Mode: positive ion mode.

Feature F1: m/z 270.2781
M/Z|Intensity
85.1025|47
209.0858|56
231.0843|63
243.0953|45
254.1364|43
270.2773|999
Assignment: Tentative composition C17H36NO+. It comes off at 623 s.

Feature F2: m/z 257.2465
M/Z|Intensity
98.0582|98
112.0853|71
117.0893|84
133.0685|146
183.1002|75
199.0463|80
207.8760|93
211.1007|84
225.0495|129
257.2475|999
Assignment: Tentative composition C16H33O2+. It comes off at 621 s.

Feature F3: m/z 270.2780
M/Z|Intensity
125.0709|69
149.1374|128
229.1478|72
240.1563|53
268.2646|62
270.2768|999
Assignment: Tentative composition C17H36NO+. It comes off at 624 s.

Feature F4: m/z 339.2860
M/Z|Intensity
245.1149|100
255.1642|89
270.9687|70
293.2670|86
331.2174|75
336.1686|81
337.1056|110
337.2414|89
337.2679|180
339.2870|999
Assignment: Tentative composition C21H39O3+. This scan alone may not settle the call. It comes off at 620 s.

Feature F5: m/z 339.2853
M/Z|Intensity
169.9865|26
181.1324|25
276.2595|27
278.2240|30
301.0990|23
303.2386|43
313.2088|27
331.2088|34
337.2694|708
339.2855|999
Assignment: The ion is C21H39O3+. This scan alone may not settle the call. It comes off at 624 s.

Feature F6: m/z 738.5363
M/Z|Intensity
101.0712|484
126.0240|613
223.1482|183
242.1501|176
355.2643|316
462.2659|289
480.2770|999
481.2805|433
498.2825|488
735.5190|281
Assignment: Fragments with one fitting formula: 101.0712 C4H9N2O+. It comes off at 619 s.

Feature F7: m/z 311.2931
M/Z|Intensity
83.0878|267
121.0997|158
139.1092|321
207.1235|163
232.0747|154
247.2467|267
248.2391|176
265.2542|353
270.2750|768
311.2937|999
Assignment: Tentative composition C20H39O2+. Much of the strong signal is not assigned to this ion. It comes off at 625 s.

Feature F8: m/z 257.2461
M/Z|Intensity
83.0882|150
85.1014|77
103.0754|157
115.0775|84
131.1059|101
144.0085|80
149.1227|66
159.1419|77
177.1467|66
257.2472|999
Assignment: Likely formula C16H32O2 ([M+H]+, ion C16H33O2+). It comes off at 624 s.

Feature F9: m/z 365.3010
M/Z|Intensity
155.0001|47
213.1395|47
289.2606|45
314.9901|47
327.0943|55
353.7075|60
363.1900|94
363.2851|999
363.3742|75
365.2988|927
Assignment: The ion is C21H42NaO3+. This ion alone may not settle the call. It comes off at 629 s.

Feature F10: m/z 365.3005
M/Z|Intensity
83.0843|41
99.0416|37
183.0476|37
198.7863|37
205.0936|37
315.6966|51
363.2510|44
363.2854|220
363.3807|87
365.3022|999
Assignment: Tentative composition C21H42NaO3+. This scan alone may not settle the call. It comes off at 627 s.

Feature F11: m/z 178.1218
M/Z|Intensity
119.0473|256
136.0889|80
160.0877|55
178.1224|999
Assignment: The ion is C11H16NO+. It comes off at 619 s.

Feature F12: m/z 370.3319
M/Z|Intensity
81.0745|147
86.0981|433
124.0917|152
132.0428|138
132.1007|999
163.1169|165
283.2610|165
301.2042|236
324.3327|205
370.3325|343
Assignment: The ion is C22H44NO3+. It comes off at 621 s.

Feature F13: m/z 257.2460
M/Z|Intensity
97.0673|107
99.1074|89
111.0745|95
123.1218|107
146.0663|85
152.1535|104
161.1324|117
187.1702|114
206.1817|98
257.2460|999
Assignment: Tentative composition C16H33O2+. This scan alone may not settle the call. It comes off at 623 s.

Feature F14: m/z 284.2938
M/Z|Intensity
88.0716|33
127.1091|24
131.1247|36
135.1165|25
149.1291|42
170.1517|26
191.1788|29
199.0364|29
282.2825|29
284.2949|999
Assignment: Tentative composition C18H38NO+. It comes off at 630 s.

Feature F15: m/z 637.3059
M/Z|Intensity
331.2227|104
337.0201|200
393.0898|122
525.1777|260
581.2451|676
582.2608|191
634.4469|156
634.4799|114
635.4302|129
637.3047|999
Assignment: Neutral losses: C4H8 to 581.2451. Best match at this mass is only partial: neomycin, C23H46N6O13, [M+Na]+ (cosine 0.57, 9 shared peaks). It comes off at 620 s.

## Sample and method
Species: Mus musculus
MS platform: maXis
Genotype: Pigr knockout
Extract: ethanol-water (9:1)
Strain: C57Bl/6
Health: T1d, NASH driven HCC
Material: feces
Treatment: high-fat diet
Time: 6 months
Antibiotics: none
Method: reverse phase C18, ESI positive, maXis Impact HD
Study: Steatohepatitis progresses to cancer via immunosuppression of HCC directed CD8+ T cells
